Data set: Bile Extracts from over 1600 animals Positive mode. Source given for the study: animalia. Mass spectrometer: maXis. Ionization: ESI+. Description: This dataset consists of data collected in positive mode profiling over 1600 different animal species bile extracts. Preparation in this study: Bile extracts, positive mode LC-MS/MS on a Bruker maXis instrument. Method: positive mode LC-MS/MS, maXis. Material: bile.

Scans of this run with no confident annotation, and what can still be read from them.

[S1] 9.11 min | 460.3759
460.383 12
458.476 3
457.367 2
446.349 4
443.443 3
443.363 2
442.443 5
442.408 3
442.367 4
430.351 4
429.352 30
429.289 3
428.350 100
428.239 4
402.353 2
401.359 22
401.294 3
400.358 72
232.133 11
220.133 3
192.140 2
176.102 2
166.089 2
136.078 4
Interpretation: Precursor loses CH4O to 428.350, C2H4O2 to 400.358.

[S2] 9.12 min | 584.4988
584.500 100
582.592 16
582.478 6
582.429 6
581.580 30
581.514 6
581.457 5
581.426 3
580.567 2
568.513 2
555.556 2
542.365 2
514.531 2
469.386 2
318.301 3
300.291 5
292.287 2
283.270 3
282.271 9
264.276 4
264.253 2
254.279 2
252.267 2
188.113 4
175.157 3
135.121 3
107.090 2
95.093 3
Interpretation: Ion formula probably C38H66NO3+. A better scan would help confirm this.

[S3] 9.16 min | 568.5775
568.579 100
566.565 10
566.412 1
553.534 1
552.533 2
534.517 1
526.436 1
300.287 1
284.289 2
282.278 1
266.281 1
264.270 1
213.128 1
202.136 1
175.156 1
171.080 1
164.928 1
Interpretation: Reads as inorganic or metal-containing ion. A better scan would help confirm this. (p = 0.71)

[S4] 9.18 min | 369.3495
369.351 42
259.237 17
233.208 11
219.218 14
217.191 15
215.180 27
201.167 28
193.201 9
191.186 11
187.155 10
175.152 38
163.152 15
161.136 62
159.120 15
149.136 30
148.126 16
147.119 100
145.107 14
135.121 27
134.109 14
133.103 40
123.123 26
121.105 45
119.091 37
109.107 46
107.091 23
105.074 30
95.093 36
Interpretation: The ion is C27H45+. Some main peaks are unassigned, so the spectrum may be mixed.

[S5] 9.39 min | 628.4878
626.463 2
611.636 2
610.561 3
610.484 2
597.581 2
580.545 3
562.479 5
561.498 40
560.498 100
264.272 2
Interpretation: Ion formula probably C37H67NNaO5+. This ion alone may not settle the call. (p = 0.73)

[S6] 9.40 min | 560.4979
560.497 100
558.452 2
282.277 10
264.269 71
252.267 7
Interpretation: Likely the lipid Cer 34:1;O2 (C34H67NO3, [M+Na]+). This ion alone may not settle the call. (p = 0.73).
Assigned peaks: m/z 252.267 C17H34N+ | m/z 264.269 C18H34N+ | m/z 560.497 C34H67NNaO3+ precursor

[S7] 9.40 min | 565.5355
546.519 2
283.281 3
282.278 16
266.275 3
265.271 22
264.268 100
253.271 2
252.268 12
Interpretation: Tentatively the lipid Cer 36:2;O2 (C36H69NO3, [M+H]+). The selected precursor is its M+1 isotope peak. (p = 0.91)

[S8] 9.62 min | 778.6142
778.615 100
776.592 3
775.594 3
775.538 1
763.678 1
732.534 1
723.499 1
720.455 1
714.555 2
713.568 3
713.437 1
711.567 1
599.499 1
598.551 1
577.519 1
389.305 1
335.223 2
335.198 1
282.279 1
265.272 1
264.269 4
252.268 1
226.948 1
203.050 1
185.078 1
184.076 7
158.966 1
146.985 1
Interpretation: Precursor loses C6H12O6 to 598.551.
